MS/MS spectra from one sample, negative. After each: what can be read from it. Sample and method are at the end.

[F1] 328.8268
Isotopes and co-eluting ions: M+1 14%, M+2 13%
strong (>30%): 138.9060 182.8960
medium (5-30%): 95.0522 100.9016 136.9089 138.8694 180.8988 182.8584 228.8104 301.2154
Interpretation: Reads as inorganic or metal-containing ion. Observed at 8 s. Energy setting: 25.

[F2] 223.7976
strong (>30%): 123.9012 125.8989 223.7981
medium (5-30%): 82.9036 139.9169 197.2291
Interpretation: Reads as inorganic or metal-containing ion. Observed at 13 s. Energy setting: 25.

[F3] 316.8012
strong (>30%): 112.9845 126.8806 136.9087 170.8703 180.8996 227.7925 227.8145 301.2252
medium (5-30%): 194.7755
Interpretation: Reads as inorganic or metal-containing ion. The spectrum may be mixed. Observed at 14 s. Energy setting: 25.

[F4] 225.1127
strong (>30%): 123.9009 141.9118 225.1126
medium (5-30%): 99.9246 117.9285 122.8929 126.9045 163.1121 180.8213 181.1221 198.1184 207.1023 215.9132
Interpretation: Not annotated. The spectrum may be mixed. Observed at 22 s. Energy setting: 25.

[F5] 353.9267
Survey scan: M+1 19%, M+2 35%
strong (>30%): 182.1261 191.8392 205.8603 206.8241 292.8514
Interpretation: Reads as inorganic or metal-containing ion. Observed at 27 s. Energy setting: 25.

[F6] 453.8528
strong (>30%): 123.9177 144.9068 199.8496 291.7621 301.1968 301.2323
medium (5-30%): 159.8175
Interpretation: Reads as inorganic or metal-containing ion. Observed at 34 s. Energy setting: 25.

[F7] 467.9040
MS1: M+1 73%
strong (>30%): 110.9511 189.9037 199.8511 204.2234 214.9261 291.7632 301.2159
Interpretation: Reads as inorganic or metal-containing ion. Observed at 38 s. Energy setting: 25.

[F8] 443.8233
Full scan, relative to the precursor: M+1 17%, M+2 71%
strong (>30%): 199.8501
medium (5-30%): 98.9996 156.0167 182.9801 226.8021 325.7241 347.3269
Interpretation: Reads as inorganic or metal-containing ion. Observed at 41 s. Energy setting: 25.

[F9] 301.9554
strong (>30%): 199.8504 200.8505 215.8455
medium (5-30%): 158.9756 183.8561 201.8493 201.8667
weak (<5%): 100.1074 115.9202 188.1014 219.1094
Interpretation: Reads as inorganic or metal-containing ion. The spectrum may be mixed. Observed at 49 s. Energy setting: 25.

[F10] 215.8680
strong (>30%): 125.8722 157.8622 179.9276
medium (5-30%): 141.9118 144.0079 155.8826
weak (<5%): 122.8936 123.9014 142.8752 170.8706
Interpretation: Reads as inorganic or metal-containing ion. The spectrum may be mixed. Observed at 55 s. Energy setting: 25.

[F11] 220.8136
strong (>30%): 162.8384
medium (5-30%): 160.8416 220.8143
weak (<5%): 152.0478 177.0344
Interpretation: Reads as inorganic or metal-containing ion. Observed at 57 s. Energy setting: 25.

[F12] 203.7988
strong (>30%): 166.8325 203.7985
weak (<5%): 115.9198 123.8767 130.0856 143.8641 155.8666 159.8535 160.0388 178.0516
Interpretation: Reads as inorganic or metal-containing ion. Observed at 57 s. Energy setting: 25.

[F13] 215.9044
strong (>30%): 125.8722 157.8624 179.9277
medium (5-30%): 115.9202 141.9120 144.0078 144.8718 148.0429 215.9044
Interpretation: Reads as inorganic or metal-containing ion. The spectrum may be mixed. Observed at 57 s. Energy setting: 25.

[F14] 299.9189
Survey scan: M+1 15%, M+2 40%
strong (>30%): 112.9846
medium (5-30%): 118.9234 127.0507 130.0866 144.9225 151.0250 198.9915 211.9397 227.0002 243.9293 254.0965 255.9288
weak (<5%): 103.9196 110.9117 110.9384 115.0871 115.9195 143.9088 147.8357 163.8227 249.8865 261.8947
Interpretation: Reads as inorganic or metal-containing ion. Observed at 57 s. Energy setting: 25.

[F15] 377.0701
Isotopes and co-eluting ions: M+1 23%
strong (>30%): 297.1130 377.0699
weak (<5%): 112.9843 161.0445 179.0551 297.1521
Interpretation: Formula candidates: C18H17O7S- (score 0.37, explains 53%). Mass differences fit SO3 to 297.1130. Observed at 58 s. Energy setting: 25.

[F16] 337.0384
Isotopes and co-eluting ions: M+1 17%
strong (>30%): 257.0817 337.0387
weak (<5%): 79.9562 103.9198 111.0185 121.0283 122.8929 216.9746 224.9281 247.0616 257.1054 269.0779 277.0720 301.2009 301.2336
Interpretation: Formula candidates: C15H13O7S- (score 0.47, explains 40%). Mass differences fit SO3 to 257.0817. Observed at 58 s. Energy setting: 25.

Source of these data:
Organism or sample type: Mus musculus
MS platform: Thermo Q Exactive Plus Orbitrap
Material: liver
Genotype: wild type
Treatment: 24 h fasting, no NAC
Method: negative mode, reversed phase C18
This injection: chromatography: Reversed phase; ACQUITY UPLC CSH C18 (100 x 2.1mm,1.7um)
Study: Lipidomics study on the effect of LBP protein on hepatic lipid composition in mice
